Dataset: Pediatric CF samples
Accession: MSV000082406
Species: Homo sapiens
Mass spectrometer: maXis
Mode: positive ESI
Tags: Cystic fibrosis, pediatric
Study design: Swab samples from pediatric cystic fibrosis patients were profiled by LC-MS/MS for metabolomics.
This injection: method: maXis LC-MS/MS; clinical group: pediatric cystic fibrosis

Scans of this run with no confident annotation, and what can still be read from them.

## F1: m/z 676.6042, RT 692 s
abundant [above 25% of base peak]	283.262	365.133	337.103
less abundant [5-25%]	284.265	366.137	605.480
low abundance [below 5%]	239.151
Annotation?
Likely CCCCCCCCCCCCCCCC(=O)OCCOCCOCCOCCOCCOCCCCCCCCCCCCC or a close isomer (C39H78O7, [M+NH4]+).

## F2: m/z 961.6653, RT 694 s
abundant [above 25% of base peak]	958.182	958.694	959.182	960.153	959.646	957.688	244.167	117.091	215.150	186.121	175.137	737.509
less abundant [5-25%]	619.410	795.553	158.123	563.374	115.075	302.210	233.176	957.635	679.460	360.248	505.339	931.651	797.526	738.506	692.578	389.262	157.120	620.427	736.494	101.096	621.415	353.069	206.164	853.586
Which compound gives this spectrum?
Low-mass fragments fit 117.091 C6H13O2+, 115.075 C6H11O2+, 101.096 C6H13O+. No confident formula. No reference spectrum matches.

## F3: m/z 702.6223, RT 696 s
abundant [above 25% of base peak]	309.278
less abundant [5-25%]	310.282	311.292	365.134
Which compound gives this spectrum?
Tentative composition C41H84NO7+. (p = 0.55).
Annotated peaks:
311.292 C20H39O2+
309.278 C20H37O2+

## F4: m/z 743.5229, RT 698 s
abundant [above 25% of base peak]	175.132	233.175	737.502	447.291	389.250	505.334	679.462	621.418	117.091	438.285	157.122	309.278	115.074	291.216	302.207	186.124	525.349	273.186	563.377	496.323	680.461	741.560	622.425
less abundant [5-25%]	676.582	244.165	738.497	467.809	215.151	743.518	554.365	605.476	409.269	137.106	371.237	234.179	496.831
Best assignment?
Low-mass fragments fit 137.106 C8H13N2+, 117.091 C6H13O2+. No confident formula. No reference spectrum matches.

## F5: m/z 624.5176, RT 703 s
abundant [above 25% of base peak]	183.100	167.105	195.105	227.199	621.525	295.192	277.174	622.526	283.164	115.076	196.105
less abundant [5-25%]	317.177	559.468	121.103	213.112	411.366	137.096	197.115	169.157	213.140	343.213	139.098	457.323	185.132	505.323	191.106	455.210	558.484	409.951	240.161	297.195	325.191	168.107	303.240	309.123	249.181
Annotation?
Tentative composition C37H70NO6+. A better scan would help confirm this.

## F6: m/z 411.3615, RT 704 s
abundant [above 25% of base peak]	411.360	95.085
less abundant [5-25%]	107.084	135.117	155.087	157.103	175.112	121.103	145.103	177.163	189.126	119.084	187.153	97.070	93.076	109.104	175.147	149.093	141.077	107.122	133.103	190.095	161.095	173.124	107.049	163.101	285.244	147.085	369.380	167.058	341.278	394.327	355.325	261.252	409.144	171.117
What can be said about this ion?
Tentative composition C29H47O+.

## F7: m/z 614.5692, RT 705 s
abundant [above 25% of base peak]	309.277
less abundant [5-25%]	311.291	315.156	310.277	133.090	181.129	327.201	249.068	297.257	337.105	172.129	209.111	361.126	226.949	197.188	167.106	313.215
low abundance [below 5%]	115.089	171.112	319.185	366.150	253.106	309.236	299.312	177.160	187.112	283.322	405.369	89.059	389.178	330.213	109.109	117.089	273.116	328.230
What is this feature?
Tentative composition C37H76NO5+.
Annotated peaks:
309.277 C20H37O2+
297.257 C22H33+
187.112 C13H15O+
167.106 C10H15O2+

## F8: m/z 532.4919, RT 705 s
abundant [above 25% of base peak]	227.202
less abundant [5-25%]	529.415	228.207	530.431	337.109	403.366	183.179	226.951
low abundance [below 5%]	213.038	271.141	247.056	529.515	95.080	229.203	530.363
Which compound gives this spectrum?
The ion is C31H66NO5+. A better scan would help confirm this.
